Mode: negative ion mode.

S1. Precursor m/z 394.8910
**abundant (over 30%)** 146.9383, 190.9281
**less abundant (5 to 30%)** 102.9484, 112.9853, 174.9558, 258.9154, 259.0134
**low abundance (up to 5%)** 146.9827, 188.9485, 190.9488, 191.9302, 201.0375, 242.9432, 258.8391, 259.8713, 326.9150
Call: Likely inorganic or metal-containing ion. CE 20.

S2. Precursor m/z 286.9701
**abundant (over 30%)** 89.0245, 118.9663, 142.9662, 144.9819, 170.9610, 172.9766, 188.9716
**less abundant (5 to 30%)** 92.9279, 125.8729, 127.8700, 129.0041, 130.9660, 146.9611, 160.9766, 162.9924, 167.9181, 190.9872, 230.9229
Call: Likely inorganic or metal-containing ion. CE 50.

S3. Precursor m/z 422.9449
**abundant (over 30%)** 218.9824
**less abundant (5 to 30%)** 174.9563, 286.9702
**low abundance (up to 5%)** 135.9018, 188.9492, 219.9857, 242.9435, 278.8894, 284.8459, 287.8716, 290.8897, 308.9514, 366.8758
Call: Likely inorganic or metal-containing ion. CE 20.

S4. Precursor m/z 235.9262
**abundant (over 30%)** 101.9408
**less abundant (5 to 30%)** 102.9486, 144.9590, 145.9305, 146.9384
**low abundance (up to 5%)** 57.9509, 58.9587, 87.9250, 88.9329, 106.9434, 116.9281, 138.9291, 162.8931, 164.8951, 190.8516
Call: Likely inorganic or metal-containing ion. CE 30.

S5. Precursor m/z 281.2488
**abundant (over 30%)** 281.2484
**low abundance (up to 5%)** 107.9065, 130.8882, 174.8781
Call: Composition C18H33O2-; not identified further. CE 30.

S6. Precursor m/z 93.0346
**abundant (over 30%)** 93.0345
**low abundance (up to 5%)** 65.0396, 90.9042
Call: C6H5O-; most likely C6H6O as [M-H]-. No structure assigned. CE 20.

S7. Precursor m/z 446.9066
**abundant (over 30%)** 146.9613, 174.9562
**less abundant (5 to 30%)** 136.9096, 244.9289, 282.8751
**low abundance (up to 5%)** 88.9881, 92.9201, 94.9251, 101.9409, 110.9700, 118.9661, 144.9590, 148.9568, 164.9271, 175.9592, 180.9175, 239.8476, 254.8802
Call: Likely inorganic or metal-containing ion. A better scan would help confirm this. CE 50.

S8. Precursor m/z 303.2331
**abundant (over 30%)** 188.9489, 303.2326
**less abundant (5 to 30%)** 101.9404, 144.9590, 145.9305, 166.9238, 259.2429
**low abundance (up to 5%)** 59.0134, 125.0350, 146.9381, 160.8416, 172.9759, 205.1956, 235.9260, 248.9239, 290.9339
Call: Composition C20H31O2-; not identified further. CE 20.

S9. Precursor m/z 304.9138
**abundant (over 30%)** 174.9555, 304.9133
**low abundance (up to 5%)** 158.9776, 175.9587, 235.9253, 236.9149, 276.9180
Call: Likely inorganic or metal-containing ion. CE 10.

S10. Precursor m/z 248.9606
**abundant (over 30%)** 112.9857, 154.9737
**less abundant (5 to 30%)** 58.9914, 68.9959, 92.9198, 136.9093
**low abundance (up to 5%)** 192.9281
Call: Likely inorganic or metal-containing ion. CE 30.

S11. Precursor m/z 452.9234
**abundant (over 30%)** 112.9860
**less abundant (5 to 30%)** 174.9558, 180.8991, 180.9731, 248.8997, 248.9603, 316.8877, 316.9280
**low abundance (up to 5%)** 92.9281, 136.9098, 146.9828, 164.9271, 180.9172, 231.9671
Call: Likely inorganic or metal-containing ion. CE 25.

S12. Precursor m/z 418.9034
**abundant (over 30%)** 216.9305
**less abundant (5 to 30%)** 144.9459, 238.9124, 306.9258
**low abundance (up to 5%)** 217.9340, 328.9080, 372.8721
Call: Likely inorganic or metal-containing ion. CE 20.

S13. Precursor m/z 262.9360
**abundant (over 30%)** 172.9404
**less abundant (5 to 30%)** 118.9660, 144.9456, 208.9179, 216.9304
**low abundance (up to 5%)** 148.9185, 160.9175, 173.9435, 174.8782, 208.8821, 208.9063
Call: Likely inorganic or metal-containing ion. CE 20.

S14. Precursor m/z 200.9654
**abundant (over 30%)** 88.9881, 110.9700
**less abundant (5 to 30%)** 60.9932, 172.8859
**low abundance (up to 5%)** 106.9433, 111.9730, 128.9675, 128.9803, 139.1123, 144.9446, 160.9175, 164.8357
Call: Likely inorganic or metal-containing ion. CE 25.

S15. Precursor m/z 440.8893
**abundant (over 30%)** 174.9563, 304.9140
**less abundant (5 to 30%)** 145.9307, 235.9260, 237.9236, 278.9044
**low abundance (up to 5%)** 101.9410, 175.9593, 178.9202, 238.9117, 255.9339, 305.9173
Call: Likely inorganic or metal-containing ion. A better scan would help confirm this. CE 25.

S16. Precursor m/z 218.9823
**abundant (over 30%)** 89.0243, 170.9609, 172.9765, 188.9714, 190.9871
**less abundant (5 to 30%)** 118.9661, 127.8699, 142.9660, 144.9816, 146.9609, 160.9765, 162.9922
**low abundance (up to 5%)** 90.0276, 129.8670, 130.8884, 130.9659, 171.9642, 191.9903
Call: Likely inorganic or metal-containing ion. CE 30.

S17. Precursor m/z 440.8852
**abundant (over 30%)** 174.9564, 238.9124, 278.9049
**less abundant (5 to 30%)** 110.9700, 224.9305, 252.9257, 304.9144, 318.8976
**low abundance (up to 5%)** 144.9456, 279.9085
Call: Likely inorganic or metal-containing ion. CE 30.

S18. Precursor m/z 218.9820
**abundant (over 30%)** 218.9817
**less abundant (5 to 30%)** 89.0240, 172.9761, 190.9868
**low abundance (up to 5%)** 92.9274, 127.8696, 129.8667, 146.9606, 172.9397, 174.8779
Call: Likely inorganic or metal-containing ion. CE 10.

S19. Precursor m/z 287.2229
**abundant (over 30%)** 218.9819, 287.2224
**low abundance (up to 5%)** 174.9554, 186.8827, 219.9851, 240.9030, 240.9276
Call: Best ion formula, uncertain: C16H31O4-. Some main peaks are unassigned, so the spectrum may be mixed. CE 10.

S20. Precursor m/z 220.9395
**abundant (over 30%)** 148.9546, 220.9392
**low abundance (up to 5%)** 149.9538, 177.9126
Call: Likely inorganic or metal-containing ion. A better scan would help confirm this. CE 10.

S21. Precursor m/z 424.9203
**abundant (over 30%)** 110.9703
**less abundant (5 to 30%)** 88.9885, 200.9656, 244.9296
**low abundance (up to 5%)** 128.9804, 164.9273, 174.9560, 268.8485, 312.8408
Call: Likely inorganic or metal-containing ion. CE 30.

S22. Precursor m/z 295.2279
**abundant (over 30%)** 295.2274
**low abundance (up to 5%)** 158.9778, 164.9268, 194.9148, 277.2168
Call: C18H31O3-; most likely C18H32O3 as [M-H]-. No structure assigned. CE 10.

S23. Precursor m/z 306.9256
**abundant (over 30%)** 216.9298 [C7H3BrFO2- (C2H2O4 lost)]
**less abundant (5 to 30%)** 144.9453, 306.9254 [C9H5BrFO6- precursor]
**low abundance (up to 5%)** 102.9565, 172.9401, 217.8601, 217.9333, 238.9120, 238.9313, 263.8657
Call: Best ion formula, uncertain: C9H5BrFO6-. CE 10.
Ranked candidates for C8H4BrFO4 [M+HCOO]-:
2-bromo-5-fluoroterephthalic acid, O=C(O)c1cc(Br)c(C(=O)O)cc1F: 0.14
not listed: 0.86

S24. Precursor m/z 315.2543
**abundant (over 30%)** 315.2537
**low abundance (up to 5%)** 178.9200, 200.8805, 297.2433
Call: C18H35O4-; most likely C18H36O4 as [M-H]-. No structure assigned. CE 20.

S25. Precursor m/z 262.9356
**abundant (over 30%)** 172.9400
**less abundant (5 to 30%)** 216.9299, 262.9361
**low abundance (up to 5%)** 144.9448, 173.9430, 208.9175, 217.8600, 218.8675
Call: Likely inorganic or metal-containing ion. CE 10.

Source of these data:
Organism listed for the study: Homo sapiens
Data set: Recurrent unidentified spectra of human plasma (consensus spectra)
